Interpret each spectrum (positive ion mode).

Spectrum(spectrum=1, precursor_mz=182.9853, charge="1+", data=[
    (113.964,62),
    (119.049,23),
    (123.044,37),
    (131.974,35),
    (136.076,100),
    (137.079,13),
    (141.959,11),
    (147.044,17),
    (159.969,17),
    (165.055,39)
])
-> Probably not a sample metabolite as such: iron adduct ion, FeC5H7N2O2+. tR 17 s.

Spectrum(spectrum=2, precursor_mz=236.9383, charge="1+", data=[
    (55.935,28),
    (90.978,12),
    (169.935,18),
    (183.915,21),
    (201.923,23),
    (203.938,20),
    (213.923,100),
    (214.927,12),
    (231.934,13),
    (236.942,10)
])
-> Reads as inorganic or metal-containing ion. tR 10 s.

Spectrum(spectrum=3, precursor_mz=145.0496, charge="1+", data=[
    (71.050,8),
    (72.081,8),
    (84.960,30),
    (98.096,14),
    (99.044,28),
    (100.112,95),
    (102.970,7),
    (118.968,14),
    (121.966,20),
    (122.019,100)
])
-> The ion is C6H9O4+. Some main peaks are unassigned, so the spectrum may be mixed. tR 14 s.

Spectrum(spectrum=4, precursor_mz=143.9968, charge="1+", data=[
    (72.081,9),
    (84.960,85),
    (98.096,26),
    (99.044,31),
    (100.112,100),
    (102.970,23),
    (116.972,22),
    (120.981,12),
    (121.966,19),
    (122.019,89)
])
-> Reads as inorganic or metal-containing ion. This scan alone may not settle the call. tR 12 s.

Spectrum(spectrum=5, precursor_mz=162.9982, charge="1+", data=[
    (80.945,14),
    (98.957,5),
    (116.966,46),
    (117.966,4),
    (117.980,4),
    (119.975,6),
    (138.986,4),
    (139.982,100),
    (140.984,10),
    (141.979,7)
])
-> Reads as inorganic or metal-containing ion. tR 9 s.

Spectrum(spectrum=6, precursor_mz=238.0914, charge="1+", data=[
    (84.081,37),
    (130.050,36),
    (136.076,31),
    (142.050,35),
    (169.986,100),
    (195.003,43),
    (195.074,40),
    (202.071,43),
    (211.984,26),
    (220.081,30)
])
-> C8H16NO7+; most likely C8H15NO7 as [M+H]+. No structure assigned. Some main peaks are unassigned, so the spectrum may be mixed. tR 19 s.

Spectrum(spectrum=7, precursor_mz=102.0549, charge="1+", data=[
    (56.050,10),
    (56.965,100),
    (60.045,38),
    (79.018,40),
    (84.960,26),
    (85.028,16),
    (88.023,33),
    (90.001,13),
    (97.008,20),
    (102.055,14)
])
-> Best ion formula, uncertain: C4H8NO2+. Some main peaks are unassigned, so the spectrum may be mixed. tR 11 s.

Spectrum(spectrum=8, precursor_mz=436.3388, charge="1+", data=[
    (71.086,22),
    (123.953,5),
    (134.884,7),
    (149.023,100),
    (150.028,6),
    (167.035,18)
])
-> C26H46NO4+; most likely C26H42O4 as [M+NH4]+. No structure assigned. Class: Benzene and substituted derivatives. tR 10 s.
Peaks:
  71.086 C5H11+
  149.023 C8H5O3+
  167.035 C8H7O4+
Chance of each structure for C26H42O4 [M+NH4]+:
  0.11 Dinonyl phthalate, CCCCCCCCCOC(=O)c1ccccc1C(=O)OCCCCCCCCC
  0.05 Octyl decyl phthalate, CCCCCCCCCCOC(=O)c1ccccc1C(=O)OCCCCCCCC
  0.04 1-O-heptyl 2-O-undecyl benzene-1,2-dicarboxylate, CCCCCCCCCCCOC(=O)c1ccccc1C(=O)OCCCCCCC
  0.03 bis(2-ethylheptyl) benzene-1,2-dicarboxylate, CCCCCC(CC)COC(=O)c1ccccc1C(=O)OCC(CC)CCCCC
  0.77 not listed

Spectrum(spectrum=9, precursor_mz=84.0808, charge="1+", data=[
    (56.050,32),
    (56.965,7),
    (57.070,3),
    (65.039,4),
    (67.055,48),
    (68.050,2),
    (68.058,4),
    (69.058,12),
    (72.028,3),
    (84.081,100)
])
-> C5H10N+; most likely C5H9N as [M+H]+. No structure assigned. tR 17 s.
Peaks:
  56.050 C3H6N+ loss of C2H4
  57.070 C4H9+ loss of HCN
  67.055 C5H7+ loss of NH3
  68.050 C4H6N+ loss of CH4
  84.081 precursor

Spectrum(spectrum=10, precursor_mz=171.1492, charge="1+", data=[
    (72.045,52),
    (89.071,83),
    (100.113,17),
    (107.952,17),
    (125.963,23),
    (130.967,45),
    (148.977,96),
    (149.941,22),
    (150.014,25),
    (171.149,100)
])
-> Best ion formula, uncertain: C9H19N2O+. tR 13 s.

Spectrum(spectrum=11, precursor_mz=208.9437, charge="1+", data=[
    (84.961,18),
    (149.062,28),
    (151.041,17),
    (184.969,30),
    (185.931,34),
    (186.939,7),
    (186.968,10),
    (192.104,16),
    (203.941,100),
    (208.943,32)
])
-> Reads as inorganic or metal-containing ion. tR 10 s.

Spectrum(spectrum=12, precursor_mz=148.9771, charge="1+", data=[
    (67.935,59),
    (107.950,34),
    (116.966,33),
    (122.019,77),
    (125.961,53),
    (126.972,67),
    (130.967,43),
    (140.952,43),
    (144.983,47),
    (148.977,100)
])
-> Reads as inorganic or metal-containing ion. tR 9 s.

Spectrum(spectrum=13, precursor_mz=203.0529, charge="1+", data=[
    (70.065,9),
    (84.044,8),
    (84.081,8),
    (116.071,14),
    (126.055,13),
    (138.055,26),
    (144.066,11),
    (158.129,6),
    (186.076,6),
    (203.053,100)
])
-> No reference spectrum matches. Formula: undetermined. Low-mass fragments fit 84.044 C4H6NO+. tR 18 s.

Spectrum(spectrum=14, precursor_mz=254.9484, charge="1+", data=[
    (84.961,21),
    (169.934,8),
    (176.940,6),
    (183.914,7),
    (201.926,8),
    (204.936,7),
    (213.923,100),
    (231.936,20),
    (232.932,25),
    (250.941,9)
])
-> Reads as inorganic or metal-containing ion. tR 10 s.

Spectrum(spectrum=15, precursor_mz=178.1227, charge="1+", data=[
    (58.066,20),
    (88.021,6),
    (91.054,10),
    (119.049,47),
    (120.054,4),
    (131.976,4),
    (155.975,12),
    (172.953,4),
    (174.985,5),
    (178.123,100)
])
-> The ion is C11H16NO+. This scan alone may not settle the call. tR 11 s.
Peaks:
  58.066 C3H8N+
  91.054 C7H7+ loss of C4H9NO
  119.049 C8H7O+ loss of C3H9N
  178.123 precursor
Chance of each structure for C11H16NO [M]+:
  0.09 (2-formylphenyl)methyl-trimethylazanium, C[N+](C)(C)Cc1ccccc1C=O
  0.08 (3-formylphenyl)methyl-trimethylazanium, C[N+](C)(C)Cc1cccc(C=O)c1
  0.06 trimethyl(phenacyl)azanium, C[N+](C)(C)CC(=O)c1ccccc1
  0.77 not listed

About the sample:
Sample origin: Mus musculus
Instrument: Q-Exactive
Preparation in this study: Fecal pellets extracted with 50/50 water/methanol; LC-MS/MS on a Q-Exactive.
Setting: In chamber
Dose: 4 weeks
Genotype: LDLR knockout
Cage: 10
Latitude and longitude as deposited: 32.84 N, 117.26 W
Treatment: intermittent hypoxia (IHH)
Material: feces
Time: collection 6
Medium: high-fat diet
Extract: 50/50 water/methanol
Title: Mouse Fecal Metabolites
Keywords: Mouse, Fecal, Feces
